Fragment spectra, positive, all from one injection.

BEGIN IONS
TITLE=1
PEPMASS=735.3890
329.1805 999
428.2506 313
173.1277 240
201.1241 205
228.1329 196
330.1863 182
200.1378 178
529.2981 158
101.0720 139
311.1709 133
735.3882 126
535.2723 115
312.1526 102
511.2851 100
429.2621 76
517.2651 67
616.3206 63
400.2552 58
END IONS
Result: Ion formula probably C30H55N8O13+. Retention time: 1.9 min.

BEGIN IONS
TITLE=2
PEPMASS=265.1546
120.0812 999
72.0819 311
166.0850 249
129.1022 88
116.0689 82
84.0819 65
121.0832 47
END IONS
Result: Likely formula C14H20N2O3 ([M+H]+, ion C14H21N2O3+). Retention time: 2.3 min.
Ranked candidates for C14H20N2O3 [M+H]+: Valylphenylalanine, CC(C)C(N)C(=O)NC(Cc1ccccc1)C(=O)O, p=0.10; something else, p=0.90

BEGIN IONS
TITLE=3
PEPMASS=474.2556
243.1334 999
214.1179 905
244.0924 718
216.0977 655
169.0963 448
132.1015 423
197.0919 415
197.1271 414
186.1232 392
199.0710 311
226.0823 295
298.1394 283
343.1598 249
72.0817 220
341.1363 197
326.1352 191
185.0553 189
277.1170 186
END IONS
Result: Likely formula C20H35N5O8 ([M+H]+, ion C20H36N5O8+). This scan alone may not settle the call. Retention time: 2.3 min.
Ranked candidates for C20H35N5O8 [M+H]+: CC(C)CC(NC(=O)C(CCC(=O)O)NC(=O)C(CC(N)=O)NC(=O)C(N)C(C)C)C(=O)O (in silico), p=0.10; CCC(C)C(NC(=O)C(CCC(=O)O)NC(=O)C(CC(N)=O)NC(=O)C(N)C(C)C)C(=O)O (in silico), p=0.04; something else, p=0.86

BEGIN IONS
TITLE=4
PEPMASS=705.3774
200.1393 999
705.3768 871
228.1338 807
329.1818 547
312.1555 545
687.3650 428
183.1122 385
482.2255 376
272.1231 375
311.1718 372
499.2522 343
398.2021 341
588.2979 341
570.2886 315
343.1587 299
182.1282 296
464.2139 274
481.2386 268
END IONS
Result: Likely formula C29H52N8O12 ([M+H]+, ion C29H53N8O12+). Retention time: 2.3 min.

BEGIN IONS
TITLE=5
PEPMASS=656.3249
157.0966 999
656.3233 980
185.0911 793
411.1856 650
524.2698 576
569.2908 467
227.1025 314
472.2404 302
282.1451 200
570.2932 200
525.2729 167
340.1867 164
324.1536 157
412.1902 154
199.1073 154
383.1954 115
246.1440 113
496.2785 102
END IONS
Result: Tentatively CCC(C)C(NC(=O)C(CCC(=O)O)NC(=O)C1CCCN1C(=O)C1CCCN1C(=O)C(N)CO)C(=O)NC(CC(N)=O)C(=O)O or a related isomer (C28H45N7O11, [M+H]+). Class: Polypeptides. Retention time: 2.4 min.
Ranked candidates for C28H45N7O11 [M+H]+: CCC(C)C(NC(=O)C(CCC(=O)O)NC(=O)C1CCCN1C(=O)C1CCCN1C(=O)C(N)CO)C(=O)NC(CC(N)=O)C(=O)O, p=0.28; something else, p=0.72

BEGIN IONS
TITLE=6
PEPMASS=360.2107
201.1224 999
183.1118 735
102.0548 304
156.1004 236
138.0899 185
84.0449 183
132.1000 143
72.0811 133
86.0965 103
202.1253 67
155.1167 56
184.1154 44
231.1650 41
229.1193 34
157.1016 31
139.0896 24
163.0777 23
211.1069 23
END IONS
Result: Likely formula C16H29N3O6 ([M+H]+, ion C16H30N3O6+). This scan alone may not settle the call. Retention time: 2.5 min.

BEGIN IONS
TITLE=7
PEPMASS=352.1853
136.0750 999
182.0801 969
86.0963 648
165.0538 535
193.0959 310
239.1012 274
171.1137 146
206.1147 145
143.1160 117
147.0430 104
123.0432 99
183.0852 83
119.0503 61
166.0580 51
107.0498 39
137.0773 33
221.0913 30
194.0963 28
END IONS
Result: Tentatively Leu-Gly-Tyr, CC(C)CC(N)C(=O)NCC(=O)NC(Cc1ccc(O)cc1)C(=O)O or a related isomer (C17H25N3O5, [M+H]+). Retention time: 2.5 min.
Ranked candidates for C17H25N3O5 [M+H]+: Leu-Gly-Tyr, CC(C)CC(N)C(=O)NCC(=O)NC(Cc1ccc(O)cc1)C(=O)O, p=0.51; Ile-Gly-Tyr, CCC(C)C(N)C(=O)NCC(=O)NC(Cc1ccc(O)cc1)C(=O)O, p=0.07; Gly-Leu-Tyr, CC(C)CC(NC(=O)CN)C(=O)NC(Cc1ccc(O)cc1)C(=O)O, p=0.04; something else, p=0.38

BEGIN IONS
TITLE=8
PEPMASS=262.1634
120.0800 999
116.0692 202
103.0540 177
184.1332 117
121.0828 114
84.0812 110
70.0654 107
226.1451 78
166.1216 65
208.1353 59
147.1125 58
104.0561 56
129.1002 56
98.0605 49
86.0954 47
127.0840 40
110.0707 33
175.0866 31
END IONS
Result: Likely formula C12H23NO5 ([M+H]+, ion C12H24NO5+). This scan alone may not settle the call. Retention time: 2.5 min.

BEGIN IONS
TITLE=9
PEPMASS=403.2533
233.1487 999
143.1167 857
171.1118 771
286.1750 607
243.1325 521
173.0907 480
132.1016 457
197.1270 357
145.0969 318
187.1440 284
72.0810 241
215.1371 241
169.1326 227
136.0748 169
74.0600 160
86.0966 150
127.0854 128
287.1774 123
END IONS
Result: Likely formula C18H34N4O6 ([M+H]+, ion C18H35N4O6+). This scan alone may not settle the call. Retention time: 2.6 min.

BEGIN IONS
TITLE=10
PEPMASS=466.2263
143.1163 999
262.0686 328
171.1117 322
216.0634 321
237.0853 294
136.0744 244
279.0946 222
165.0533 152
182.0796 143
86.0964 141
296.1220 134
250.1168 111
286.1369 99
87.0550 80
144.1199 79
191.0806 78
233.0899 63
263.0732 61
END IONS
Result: Likely formula C21H31N5O7 ([M+H]+, ion C21H32N5O7+). This scan alone may not settle the call. Retention time: 2.7 min.
Ranked candidates for C21H31N5O7 [M+H]+: CC(C)CC(NC(=O)CN)C(=O)NC(CC(N)=O)C(=O)NC(Cc1ccc(O)cc1)C(=O)O (in silico), p=0.14; CCC(C)C(NC(=O)CN)C(=O)NC(CC(N)=O)C(=O)NC(Cc1ccc(O)cc1)C(=O)O (in silico), p=0.03; something else, p=0.83

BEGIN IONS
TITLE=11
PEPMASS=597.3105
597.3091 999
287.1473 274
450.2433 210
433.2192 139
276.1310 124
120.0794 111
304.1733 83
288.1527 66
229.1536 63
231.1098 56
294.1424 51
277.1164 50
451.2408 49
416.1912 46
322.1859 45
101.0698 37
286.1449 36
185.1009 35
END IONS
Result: Likely formula C29H40N8O6 ([M+H]+, ion C29H41N8O6+). This scan alone may not settle the call. Retention time: 2.8 min.
Ranked candidates for C29H40N8O6 [M+H]+: N=C(N)NCCCC(NC(=O)C(N)Cc1ccccc1)C(=O)NC(CCC(N)=O)C(=O)NC(Cc1ccccc1)C(=O)O (in silico), p=0.19; something else, p=0.81

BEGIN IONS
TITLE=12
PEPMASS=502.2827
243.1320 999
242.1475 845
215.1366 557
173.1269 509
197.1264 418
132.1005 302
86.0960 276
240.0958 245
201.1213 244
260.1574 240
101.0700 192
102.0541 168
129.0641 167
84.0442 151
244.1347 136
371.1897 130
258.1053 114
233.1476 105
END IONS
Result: Ion formula probably C22H40N5O8+. This scan alone may not settle the call. Retention time: 2.8 min.

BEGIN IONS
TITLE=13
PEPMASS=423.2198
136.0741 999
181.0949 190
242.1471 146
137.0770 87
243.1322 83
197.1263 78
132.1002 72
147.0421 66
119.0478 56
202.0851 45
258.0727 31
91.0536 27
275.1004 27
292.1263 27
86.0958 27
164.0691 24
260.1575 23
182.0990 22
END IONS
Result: Tentatively Tyr-Gln-Leu, CC(C)CC(NC(=O)C(CCC(N)=O)NC(=O)C(N)Cc1ccc(O)cc1)C(=O)O or a related isomer (C20H30N4O6, [M+H]+). This scan alone may not settle the call. Retention time: 2.9 min.
Ranked candidates for C20H30N4O6 [M+H]+: Tyr-Gln-Leu, CC(C)CC(NC(=O)C(CCC(N)=O)NC(=O)C(N)Cc1ccc(O)cc1)C(=O)O, p=0.28; Tyr-Gln-Ile, CCC(C)C(NC(=O)C(CCC(N)=O)NC(=O)C(N)Cc1ccc(O)cc1)C(=O)O, p=0.09; something else, p=0.63

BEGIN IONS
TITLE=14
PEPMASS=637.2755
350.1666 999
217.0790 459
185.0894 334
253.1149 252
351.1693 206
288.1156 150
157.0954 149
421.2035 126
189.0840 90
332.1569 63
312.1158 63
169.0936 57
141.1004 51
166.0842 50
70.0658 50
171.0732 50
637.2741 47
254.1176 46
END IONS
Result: Likely formula C28H40N6O11 ([M+H]+, ion C28H41N6O11+). This scan alone may not settle the call. Retention time: 3.0 min.

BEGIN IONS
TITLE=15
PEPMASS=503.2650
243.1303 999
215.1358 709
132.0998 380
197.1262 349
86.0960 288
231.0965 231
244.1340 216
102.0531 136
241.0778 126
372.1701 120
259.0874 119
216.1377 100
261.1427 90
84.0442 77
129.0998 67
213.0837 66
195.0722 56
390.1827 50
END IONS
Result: Tentatively CC(C)CC(N)C(=O)NC(CCC(=O)O)C(=O)NC(CCC(=O)O)C(=O)NC(CC(C)C)C(=O)O or a related isomer (C22H38N4O9, [M+H]+). This scan alone may not settle the call. Retention time: 3.0 min.
Ranked candidates for C22H38N4O9 [M+H]+: CC(C)CC(N)C(=O)NC(CCC(=O)O)C(=O)NC(CCC(=O)O)C(=O)NC(CC(C)C)C(=O)O, p=0.27; something else, p=0.73

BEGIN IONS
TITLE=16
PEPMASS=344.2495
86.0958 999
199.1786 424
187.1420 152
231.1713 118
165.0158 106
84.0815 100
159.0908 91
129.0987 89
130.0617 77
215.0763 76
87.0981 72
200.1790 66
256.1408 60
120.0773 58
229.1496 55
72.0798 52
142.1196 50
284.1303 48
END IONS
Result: Tentatively Leu-Ile-Val, CCC(C)C(NC(=O)C(N)CC(C)C)C(=O)NC(C(=O)O)C(C)C or a related isomer (C17H33N3O4, [M+H]+). Retention time: 3.1 min.

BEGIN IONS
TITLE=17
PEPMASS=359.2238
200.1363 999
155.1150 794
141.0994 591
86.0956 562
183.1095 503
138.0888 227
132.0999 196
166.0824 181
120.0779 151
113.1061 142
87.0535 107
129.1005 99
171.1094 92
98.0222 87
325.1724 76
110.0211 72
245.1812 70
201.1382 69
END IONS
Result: Likely formula C16H30N4O5 ([M+H]+, ion C16H31N4O5+). This scan alone may not settle the call. Retention time: 3.1 min.

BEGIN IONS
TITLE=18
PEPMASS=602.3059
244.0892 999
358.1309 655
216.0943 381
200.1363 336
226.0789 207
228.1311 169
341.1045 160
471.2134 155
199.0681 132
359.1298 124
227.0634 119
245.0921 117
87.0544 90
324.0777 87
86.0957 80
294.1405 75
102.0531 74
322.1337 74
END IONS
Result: Likely formula C25H43N7O10 ([M+H]+, ion C25H44N7O10+). This scan alone may not settle the call. Retention time: 3.1 min.
Ranked candidates for C25H43N7O10 [M+H]+: CC(C)CC(NC(=O)C(CC(C)C)NC(=O)C(CC(N)=O)NC(=O)C(CCC(=O)O)NC(=O)C(N)CC(N)=O)C(=O)O, p=0.13; something else, p=0.87

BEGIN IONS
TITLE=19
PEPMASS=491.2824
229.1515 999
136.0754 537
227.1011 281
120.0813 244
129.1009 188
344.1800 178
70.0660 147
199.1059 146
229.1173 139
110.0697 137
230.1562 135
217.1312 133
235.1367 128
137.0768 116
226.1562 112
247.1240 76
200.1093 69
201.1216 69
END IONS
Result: Likely formula C25H38N4O6 ([M+H]+, ion C25H39N4O6+). This scan alone may not settle the call. Retention time: 3.3 min.
Ranked candidates for C25H38N4O6 [M+H]+: tyrosyl-l-valyl-l-prolyl-l-leucine, CC(C)CC(NC(=O)C1CCCN1C(=O)C(NC(=O)C(N)Cc1ccc(O)cc1)C(C)C)C(=O)O, p=0.12; CCC(C)C(NC(=O)C1CCCN1C(=O)C(NC(=O)C(N)Cc1ccc(O)cc1)C(C)C)C(=O)O (in silico), p=0.03; something else, p=0.85

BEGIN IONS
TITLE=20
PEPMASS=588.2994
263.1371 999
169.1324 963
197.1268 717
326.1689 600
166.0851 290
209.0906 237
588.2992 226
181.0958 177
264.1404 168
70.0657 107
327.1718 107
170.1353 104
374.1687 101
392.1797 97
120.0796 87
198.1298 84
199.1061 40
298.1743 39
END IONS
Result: Tentatively CC(C)C(NC(=O)C1CCCN1)C(=O)NC(CCC(=O)O)C(=O)N1CCCC1C(=O)NC(Cc1ccccc1)C(=O)O or a related isomer (C29H41N5O8, [M+H]+). This scan alone may not settle the call. Retention time: 3.3 min.
Ranked candidates for C29H41N5O8 [M+H]+: CC(C)C(NC(=O)C1CCCN1)C(=O)NC(CCC(=O)O)C(=O)N1CCCC1C(=O)NC(Cc1ccccc1)C(=O)O, p=0.70; something else, p=0.30

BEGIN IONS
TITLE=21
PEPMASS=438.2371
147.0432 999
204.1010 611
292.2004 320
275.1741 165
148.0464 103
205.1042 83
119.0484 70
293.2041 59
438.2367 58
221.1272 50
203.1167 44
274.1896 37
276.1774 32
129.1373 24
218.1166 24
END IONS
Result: [M+H]+ of C25H31N3O4, probably Dicoumaroyl Spermidine, O=C(C=Cc1ccc(O)cc1)NCCCCNCCCNC(=O)C=Cc1ccc(O)cc1. Class: Benzene and substituted derivatives. Retention time: 3.3 min.
Ranked candidates for C25H31N3O4 [M+H]+: Dicoumaroyl Spermidine, O=C(C=Cc1ccc(O)cc1)NCCCCNCCCNC(=O)C=Cc1ccc(O)cc1, p=0.74; O=C1CC(c2ccc(O)cc2)NCCCN(C(=O)C=Cc2ccc(O)cc2)CCCCN1, p=0.07; something else, p=0.19

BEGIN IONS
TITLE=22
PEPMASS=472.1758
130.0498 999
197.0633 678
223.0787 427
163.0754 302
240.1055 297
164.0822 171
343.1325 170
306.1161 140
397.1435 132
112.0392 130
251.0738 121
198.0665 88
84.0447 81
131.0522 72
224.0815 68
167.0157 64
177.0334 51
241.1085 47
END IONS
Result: Tentatively CC(C)(C)c1cc(O)c(SCC(NC(=O)CCC(N)C(=O)O)C(=O)NCC(=O)O)cc1O or a related isomer (C20H29N3O8S, [M+H]+). Retention time: 3.6 min.
Ranked candidates for C20H29N3O8S [M+H]+: CC(C)(C)c1cc(O)c(SCC(NC(=O)CCC(N)C(=O)O)C(=O)NCC(=O)O)cc1O, p=0.12; something else, p=0.88

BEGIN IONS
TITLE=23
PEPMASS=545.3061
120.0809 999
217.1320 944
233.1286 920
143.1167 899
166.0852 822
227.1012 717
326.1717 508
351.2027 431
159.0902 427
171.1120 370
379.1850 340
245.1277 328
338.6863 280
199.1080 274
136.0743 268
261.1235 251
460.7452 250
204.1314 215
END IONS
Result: Likely formula C27H40N6O6 ([M+H]+, ion C27H41N6O6+). This scan alone may not settle the call. Retention time: 3.7 min.
Ranked candidates for C27H40N6O6 [M+H]+: CC(C)CC(NC(=O)C(NC(=O)C(CCC(N)=O)NC(=O)C(N)Cc1c[nH]c2ccccc12)C(C)C)C(=O)O (in silico), p=0.09; CCC(C)C(NC(=O)C(NC(=O)C(CCC(N)=O)NC(=O)C(N)Cc1c[nH]c2ccccc12)C(C)C)C(=O)O (in silico), p=0.05; something else, p=0.86

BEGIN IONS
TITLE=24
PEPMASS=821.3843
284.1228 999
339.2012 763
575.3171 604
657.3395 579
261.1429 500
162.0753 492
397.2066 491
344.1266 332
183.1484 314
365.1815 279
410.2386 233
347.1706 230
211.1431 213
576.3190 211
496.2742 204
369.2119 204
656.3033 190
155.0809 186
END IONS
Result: Likely formula C37H56N8O11S ([M+H]+, ion C37H57N8O11S+). This scan alone may not settle the call. Retention time: 3.7 min.
Ranked candidates for C37H56N8O11S [M+H]+: CCC(C)C(NC(=O)C1CCCN1C(=O)C(CCSC)NC(=O)C(N)CC(=O)O)C(=O)NC(CCC(N)=O)C(=O)NC(C)C(=O)NC(Cc1ccccc1)C(=O)O, p=0.17; CCC(C)C(NC(=O)C1CCCN1C(=O)C(CC(=O)O)NC(=O)C(N)CCSC)C(=O)NC(CCC(N)=O)C(=O)NC(C)C(=O)NC(Cc1ccccc1)C(=O)O (in silico), p=0.05; something else, p=0.78

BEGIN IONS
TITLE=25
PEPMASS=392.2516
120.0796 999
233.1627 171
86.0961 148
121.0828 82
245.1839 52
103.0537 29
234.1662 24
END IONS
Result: Likely formula C21H33N3O4 ([M+H]+, ion C21H34N3O4+). This scan alone may not settle the call. Retention time: 3.8 min.
Ranked candidates for C21H33N3O4 [M+H]+: Phe-Ile-Ile, CCC(C)C(NC(=O)C(NC(=O)C(N)Cc1ccccc1)C(C)CC)C(=O)O, p=0.05; Phe-Leu-Ile, CCC(C)C(NC(=O)C(CC(C)C)NC(=O)C(N)Cc1ccccc1)C(=O)O, p=0.03; Ile-Phe-Ile, CCC(C)C(N)C(=O)NC(Cc1ccccc1)C(=O)NC(C(=O)O)C(C)CC, p=0.03; something else, p=0.89

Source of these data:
Organism: Mus musculus
Acquired on: impact
Method: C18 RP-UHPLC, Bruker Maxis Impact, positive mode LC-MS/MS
Tags: GNPS, Metabolomics, mus musculus
Repository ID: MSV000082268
